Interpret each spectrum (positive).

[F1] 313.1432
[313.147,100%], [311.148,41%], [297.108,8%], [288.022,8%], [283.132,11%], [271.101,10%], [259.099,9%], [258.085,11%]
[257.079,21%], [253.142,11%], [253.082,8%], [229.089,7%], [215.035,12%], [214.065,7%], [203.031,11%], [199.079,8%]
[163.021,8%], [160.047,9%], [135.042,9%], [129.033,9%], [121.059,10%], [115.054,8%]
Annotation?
Neutral losses: CH2O to 283.132, C4H8 to 257.079. Low-mass fragments fit 115.054 C9H7+. Retention time: 698 s.

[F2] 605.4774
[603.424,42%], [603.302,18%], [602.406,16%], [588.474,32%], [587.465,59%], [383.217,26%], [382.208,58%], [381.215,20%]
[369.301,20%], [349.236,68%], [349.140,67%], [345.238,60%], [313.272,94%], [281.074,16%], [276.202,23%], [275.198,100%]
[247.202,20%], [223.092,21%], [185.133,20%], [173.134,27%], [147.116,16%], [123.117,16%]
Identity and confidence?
Neutral losses: H2O to 587.465. Low-mass fragments fit 147.116 C11H15+, 123.117 C9H15+. Retention time: 695 s.

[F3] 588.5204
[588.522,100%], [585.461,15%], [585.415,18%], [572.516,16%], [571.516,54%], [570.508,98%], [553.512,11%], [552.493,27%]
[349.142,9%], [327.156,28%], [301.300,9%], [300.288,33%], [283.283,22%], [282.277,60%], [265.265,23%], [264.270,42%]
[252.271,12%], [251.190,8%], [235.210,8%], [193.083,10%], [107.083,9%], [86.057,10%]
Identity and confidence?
Ranked ion formulas (unconfirmed): C34H70NO6+ 0.65. If right, neutral C34H69NO6, [M+H]+. If C34H70NO6+: fragment formulas: 570.508 C34H68NO5+, 300.288 C18H38NO2+, 282.277 C18H36NO+. Neutral losses: H2O to 570.508. Retention time: 704 s.

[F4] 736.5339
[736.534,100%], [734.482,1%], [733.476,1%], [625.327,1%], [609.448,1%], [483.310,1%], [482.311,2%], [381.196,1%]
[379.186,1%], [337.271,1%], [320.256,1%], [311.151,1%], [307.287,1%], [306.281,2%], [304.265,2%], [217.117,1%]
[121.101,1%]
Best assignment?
Tentative composition C40H75NNaO9+. This scan alone may not settle the call. Retention time: 695 s.

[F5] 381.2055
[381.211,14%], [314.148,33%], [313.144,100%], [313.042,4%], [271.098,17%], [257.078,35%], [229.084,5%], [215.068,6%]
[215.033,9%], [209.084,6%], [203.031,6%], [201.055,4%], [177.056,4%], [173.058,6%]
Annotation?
Tentative composition C24H29O4+. This scan alone may not settle the call. Retention time: 695 s.

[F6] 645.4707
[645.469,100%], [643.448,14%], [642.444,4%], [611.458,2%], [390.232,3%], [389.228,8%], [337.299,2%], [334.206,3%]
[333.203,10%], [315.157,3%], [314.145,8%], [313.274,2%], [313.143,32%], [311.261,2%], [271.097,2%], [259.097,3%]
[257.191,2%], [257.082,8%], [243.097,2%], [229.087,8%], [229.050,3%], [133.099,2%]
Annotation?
Tentative composition C37H66NaO7+. This scan alone may not settle the call. Retention time: 693 s.

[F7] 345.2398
[343.172,15%], [308.234,12%] (C19H32O3+•), [286.034,12%], [284.823,14%], [280.238,15%], [269.137,10%], [262.111,17%], [251.081,14%]
[244.176,15%], [243.174,100%] (C17H23O+), [243.060,12%], [227.079,10%], [207.006,12%], [169.083,11%] (C7H14NaO3+), [163.075,10%] (C10H11O2+), [147.121,12%]
[133.100,12%] (C10H13+), [125.132,15%] (C9H17+), [125.061,40%], [97.063,11%] (C4H10NaO+), [82.038,10%], [81.031,46%] (C3H6NaO+)
Annotation?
Tentative composition C20H34NaO3+. This scan alone may not settle the call. Confidence 0.77. Retention time: 700 s.

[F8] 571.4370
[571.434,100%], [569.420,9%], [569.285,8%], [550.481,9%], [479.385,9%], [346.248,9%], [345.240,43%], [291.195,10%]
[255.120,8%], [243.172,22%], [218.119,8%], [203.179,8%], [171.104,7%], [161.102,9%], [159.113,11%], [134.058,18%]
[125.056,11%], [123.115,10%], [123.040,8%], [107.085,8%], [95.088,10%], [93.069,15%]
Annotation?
Low-mass fragments fit 107.085 C8H11+, 93.069 C7H9+. Retention time: 692 s.

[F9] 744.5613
[741.523,9%], [726.560,9%], [646.362,8%], [570.526,8%], [569.533,26%], [568.529,100%] (C35H70NO4+), [552.531,10%] (C35H70NO3+), [551.519,30%]
[550.519,66%] (C35H68NO3+), [550.462,8%], [507.399,8%], [331.256,9%], [324.331,24%], [308.286,9%], [306.312,19%], [252.177,8%]
[250.158,10%] (C18H20N+), [244.228,10%], [217.121,9%] (C14H17O2+), [163.148,10%] (C12H19+), [148.999,17%], [123.116,9%] (C9H15+)
Identity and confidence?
C41H78NO10+; most likely C41H77NO10 as [M+H]+. No structure assigned. Confidence 0.83. Retention time: 701 s.
Possible structures for C41H77NO10 [M+H]+ (probability): CCCCCCCCCCCCC(O)C(=O)NC(COC1OC(C(=O)O)C(O)C(O)C1O)C(O)CCCCCCCCCC1CC1CCCCCC (30%); CCCCCCCCCCCCC(O)C(=O)NC(COC1OC(C(=O)O)C(O)C(O)C1O)C(O)CCCCCCCCCC1(CCCCCC)CC1 (4%); none of these (66%)

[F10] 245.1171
[245.117,100%], [243.115,3%], [243.094,3%], [227.066,3%], [226.172,3%], [202.051,4%], [201.062,6%], [191.033,5%]
[190.060,5%], [189.053,56%] (C11H9O3+ (C4H8 lost)), [187.038,6%] (C11H7O3+ (C4H10 lost)), [185.067,3%], [179.977,2%], [175.040,5%], [174.063,8%], [171.085,7%]
[160.046,3%], [143.085,3%] (C11H11+), [137.060,4%] (C8H9O2+), [131.047,25%], [128.061,3%], [115.963,5%]
What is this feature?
[M+H]+ of C15H16O3; best candidate, uncertain: Osthole, COc1ccc2ccc(=O)oc2c1CC=C(C)C. Likely class: Coumarins and derivatives. Confidence 0.58. Retention time: 703 s.
Possible structures for C15H16O3 [M+H]+ (probability): Osthole, COc1ccc2ccc(=O)oc2c1CC=C(C)C (58%); 7-methoxy-8-pent-2-enylchromen-2-one, CCC=CCc1c(OC)ccc2ccc(=O)oc12 (5%); none of these (37%)

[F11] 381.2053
[314.144,17%], [313.143,100%] (C19H21O4+ (C5H8 lost)), [272.099,5%], [271.095,11%] (C16H15O4+), [257.081,30%], [243.101,9%] (C15H15O3+), [229.089,6%], [215.030,7%]
[203.032,4%] (C11H7O4+)
What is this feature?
Tentative composition C24H29O4+. This scan alone may not settle the call. Confidence 0.80. Retention time: 694 s.

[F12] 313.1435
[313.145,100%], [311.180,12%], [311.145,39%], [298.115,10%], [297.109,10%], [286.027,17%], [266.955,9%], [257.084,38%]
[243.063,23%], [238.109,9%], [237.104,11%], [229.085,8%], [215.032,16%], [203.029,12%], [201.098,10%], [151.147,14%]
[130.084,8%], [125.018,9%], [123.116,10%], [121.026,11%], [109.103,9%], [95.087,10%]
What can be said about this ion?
Low-mass fragments fit 123.116 C9H15+. Retention time: 700 s.

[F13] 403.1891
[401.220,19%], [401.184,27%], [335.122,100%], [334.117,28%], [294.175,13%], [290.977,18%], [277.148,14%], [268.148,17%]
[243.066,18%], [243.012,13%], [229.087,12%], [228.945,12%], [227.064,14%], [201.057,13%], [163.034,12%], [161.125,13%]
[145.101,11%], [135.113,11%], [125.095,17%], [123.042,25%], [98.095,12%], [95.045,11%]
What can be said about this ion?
Tentative composition C24H28NaO4+. This ion alone may not settle the call. Retention time: 699 s.

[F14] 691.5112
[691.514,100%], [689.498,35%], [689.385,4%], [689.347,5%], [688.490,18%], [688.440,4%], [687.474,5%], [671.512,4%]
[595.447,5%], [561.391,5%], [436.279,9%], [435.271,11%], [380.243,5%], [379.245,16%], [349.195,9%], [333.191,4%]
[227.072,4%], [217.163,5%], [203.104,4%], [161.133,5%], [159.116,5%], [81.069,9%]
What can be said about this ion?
Low-mass fragments fit 159.116 C12H15+. Retention time: 701 s.

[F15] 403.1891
[403.187,89%] (precursor), [401.219,10%], [385.217,12%], [376.154,14%], [350.028,11%], [335.122,100%] (C19H20NaO4+ (C5H8 lost)), [334.114,22%], [319.093,11%] (C18H16NaO4+ (C6H12 lost))
[257.108,10%], [244.056,11%], [237.111,10%] (C13H17O4+), [229.044,11%], [228.112,13%] (C13H17NaO2+•), [205.015,13%], [189.047,10%], [165.054,20%] (C9H9O3+)
[159.121,10%], [149.132,13%] (C11H17+), [149.092,14%] (C8H14NaO+), [123.043,27%] (C7H7O2+), [121.100,11%] (C9H13+), [97.021,10%]
What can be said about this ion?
Tentative composition C24H28NaO4+. This ion alone may not settle the call. Confidence 0.51. Retention time: 703 s.

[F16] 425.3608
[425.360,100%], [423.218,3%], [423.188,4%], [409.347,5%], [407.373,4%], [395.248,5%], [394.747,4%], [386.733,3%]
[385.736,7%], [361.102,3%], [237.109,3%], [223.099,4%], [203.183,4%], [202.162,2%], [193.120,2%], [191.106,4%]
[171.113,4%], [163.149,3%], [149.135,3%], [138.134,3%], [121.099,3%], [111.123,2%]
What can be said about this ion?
Tentative composition C26H49O4+. This scan alone may not settle the call. Retention time: 694 s.

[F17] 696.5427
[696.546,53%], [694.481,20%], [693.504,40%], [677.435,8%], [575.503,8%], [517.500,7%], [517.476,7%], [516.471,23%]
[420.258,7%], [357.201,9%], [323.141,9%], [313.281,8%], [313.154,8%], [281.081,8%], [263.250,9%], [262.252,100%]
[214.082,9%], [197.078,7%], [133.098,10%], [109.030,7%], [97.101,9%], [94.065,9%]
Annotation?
Low-mass fragments fit 97.101 C7H13+, 94.065 C6H8N+. Retention time: 692 s.

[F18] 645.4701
[645.468,100%] (precursor), [643.511,2%], [643.464,4%], [643.341,1%], [642.437,1%], [591.340,1%], [391.246,2%] (C23H35O5+), [390.230,2%]
[389.232,8%] (C23H33O5+), [334.205,3%], [333.204,17%] (C20H29O4+), [327.139,1%], [314.148,2%], [313.267,1%], [313.142,3%] (C19H21O4+), [221.122,1%]
[215.031,1%], [147.115,1%], [133.101,1%] (C10H13+), [95.085,1%] (C7H11+), [83.084,1%] (C6H11+), [81.067,2%]
Annotation?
Tentative composition C39H65O7+. Confidence 0.81. Retention time: 695 s.

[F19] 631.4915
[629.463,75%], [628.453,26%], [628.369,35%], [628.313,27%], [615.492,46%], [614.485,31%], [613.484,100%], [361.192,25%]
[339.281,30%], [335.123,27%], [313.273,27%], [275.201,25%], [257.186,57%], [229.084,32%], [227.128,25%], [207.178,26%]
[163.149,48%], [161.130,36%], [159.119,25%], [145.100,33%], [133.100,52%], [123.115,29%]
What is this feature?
Tentative composition C39H67O6+. Retention time: 699 s.

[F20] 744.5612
[744.566,9%] (precursor), [727.554,5%], [726.544,6%], [570.538,11%], [569.535,40%], [568.530,100%] (C35H70NO4+), [568.460,6%], [552.521,5%]
[551.522,32%], [550.519,82%] (C35H68NO3+), [533.513,10%], [532.517,9%], [342.341,5%], [325.334,7%], [324.326,41%] (C21H42NO+), [307.317,8%]
[306.315,40%] (C21H40N+), [244.228,22%]
Which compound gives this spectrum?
C41H78NO10+; most likely C41H77NO10 as [M+H]+. No structure assigned. Likely class: Sphingolipids. Confidence 0.88. Retention time: 699 s.
Possible structures for C41H77NO10 [M+H]+ (probability): CCCCCCCCCCCCC(O)C(=O)NC(COC1OC(C(=O)O)C(O)C(O)C1O)C(O)CCCCCCCCCC1CC1CCCCCC (30%); CCCCCCCCCCCCC(O)C(=O)NC(COC1OC(C(=O)O)C(O)C(O)C1O)C(O)CCCCCCCCCC1(CCCCCC)CC1 (4%); none of these (66%)

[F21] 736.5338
[736.533,100%] (precursor), [734.514,1%], [733.587,1%], [733.534,1%], [669.477,1%], [574.482,1%] (C36H64NO4+), [556.461,1%], [482.309,1%] (C26H44NO7+)
[337.272,1%] (C21H37O3+), [335.259,1%] (C24H33N+•), [320.259,1%], [306.279,2%], [304.261,2%]
Best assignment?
Tentative composition C40H75NNaO9+. This scan alone may not settle the call. Confidence 0.70. Retention time: 690 s.

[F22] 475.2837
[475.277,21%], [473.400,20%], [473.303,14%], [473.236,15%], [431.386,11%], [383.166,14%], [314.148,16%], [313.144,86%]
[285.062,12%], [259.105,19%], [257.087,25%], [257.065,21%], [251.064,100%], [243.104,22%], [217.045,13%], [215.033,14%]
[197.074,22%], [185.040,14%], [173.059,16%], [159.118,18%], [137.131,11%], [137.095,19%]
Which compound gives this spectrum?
Low-mass fragments fit 137.131 C10H17+. Retention time: 704 s.

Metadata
Sample origin: Citrus sinensis
Instrument: maXis 4G
Preparation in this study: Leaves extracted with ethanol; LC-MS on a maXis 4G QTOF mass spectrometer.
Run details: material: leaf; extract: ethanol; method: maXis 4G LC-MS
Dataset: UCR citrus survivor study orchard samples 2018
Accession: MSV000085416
